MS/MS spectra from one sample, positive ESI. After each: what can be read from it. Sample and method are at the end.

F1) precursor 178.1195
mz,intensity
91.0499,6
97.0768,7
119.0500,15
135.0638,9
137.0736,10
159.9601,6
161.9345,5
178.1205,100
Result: Best ion formula, uncertain: C9H17NNaO+. This scan alone may not settle the call. tR 9.5 min.

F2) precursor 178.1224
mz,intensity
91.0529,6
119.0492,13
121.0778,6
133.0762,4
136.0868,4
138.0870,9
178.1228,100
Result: Composition C11H16NO+; not identified further. This scan alone may not settle the call. tR 9.4 min.

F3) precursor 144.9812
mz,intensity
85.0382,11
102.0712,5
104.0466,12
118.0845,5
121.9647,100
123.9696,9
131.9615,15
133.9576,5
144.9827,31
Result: Best ion formula, uncertain: C2H7ClO3P+. This scan alone may not settle the call. Much of the strong signal is not assigned to this ion. tR 9.4 min.

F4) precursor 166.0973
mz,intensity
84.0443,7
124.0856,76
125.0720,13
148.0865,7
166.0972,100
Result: Composition C8H12N3O+; not identified further. This scan alone may not settle the call. tR 9.3 min.

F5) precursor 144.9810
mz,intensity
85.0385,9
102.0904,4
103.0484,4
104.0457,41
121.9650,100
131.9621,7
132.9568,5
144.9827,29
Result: Best ion formula, uncertain: C2H7ClO3P+. This scan alone may not settle the call. Much of the strong signal is not assigned to this ion. tR 9.3 min.

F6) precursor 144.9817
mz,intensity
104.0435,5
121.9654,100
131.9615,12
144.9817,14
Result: Reads as inorganic or metal-containing ion. tR 9.4 min.

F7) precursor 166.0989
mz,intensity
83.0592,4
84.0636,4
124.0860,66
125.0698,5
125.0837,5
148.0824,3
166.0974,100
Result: Ion C8H12N3O+, likely [M+H]+ of C8H11N3O; structure open. tR 9.5 min.
Peaks:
83.0592: C4H7N2+ loss of C4H5NO
124.0860: C6H10N3+ loss of C2H2O
125.0698: C6H9N2O+ loss of C2H3N
166.0974: precursor
Possible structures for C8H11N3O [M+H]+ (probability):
CC(=O)Nc1ccc(C)c(N)n1 (in silico): 0.05
CC(=O)Nc1nc(N)ccc1C (in silico): 0.05
not listed: 0.90

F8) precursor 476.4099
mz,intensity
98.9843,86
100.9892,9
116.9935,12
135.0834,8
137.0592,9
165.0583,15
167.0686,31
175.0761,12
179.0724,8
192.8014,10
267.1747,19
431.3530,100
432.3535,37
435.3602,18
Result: Best ion formula, uncertain: C30H54NO3+. Much of the strong signal is not assigned to this ion. tR 9.3 min.

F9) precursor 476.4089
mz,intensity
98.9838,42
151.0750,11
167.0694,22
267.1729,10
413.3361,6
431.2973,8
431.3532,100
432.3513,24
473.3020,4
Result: Best ion formula, uncertain: C30H54NO3+. This scan alone may not settle the call. tR 9.3 min.
Peaks:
151.0750: C9H11O2+
167.0694: C9H11O3+
431.3532: C28H47O3+ loss of C2H7N

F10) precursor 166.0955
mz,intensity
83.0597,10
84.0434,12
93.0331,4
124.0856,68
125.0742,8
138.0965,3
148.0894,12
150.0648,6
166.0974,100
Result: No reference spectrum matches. Formula: undetermined. Mass differences fit C2H2O to 124.0856. Low-mass fragments fit 83.0597 C4H7N2+. tR 9.4 min.

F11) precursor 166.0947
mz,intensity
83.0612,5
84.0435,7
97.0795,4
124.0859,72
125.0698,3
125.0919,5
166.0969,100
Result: Ion C8H12N3O+, likely [M+H]+ of C8H11N3O; structure open. tR 9.3 min.
Peaks:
83.0612: C4H7N2+ loss of C4H5NO
84.0435: C4H6NO+ loss of C4H6N2
124.0859: C6H10N3+ loss of C2H2O
125.0698: C6H9N2O+ loss of C2H3N
166.0969: precursor
Possible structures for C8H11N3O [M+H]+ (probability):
CC(=O)Nc1ccc(C)c(N)n1 (in silico): 0.08
CC(=O)Nc1cc(C)cc(N)n1 (in silico): 0.04
CC(=O)Nc1nc(N)ccc1C (in silico): 0.03
not listed: 0.85

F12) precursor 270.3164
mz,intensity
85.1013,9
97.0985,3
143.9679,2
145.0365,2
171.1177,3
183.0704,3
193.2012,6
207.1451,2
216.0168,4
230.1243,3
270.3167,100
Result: Best ion formula, uncertain: C18H40N+. tR 9.4 min.

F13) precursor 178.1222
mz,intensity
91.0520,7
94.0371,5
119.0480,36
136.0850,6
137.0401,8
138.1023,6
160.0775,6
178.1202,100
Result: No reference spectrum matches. Tentative formulas, best first: C11H16NO+ (28% of fragment height). Mass differences fit C3H9N to 119.0480. tR 9.6 min.

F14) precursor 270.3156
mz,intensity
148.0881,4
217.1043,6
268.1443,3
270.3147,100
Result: Composition C18H40N+; not identified further. tR 9.2 min.

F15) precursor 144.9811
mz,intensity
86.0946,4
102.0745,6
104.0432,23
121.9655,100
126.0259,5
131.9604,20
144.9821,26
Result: Best ion formula, uncertain: C2H7ClO3P+. This scan alone may not settle the call. Much of the strong signal is not assigned to this ion. tR 9.3 min.

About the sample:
Species: Homo sapiens
MS platform: maXis
Study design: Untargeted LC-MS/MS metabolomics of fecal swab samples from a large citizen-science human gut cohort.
Material: feces
Clinical group: unhealthy (not otherwise specified)
Extract: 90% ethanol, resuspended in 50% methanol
Data set: AmericanGut3K dataset
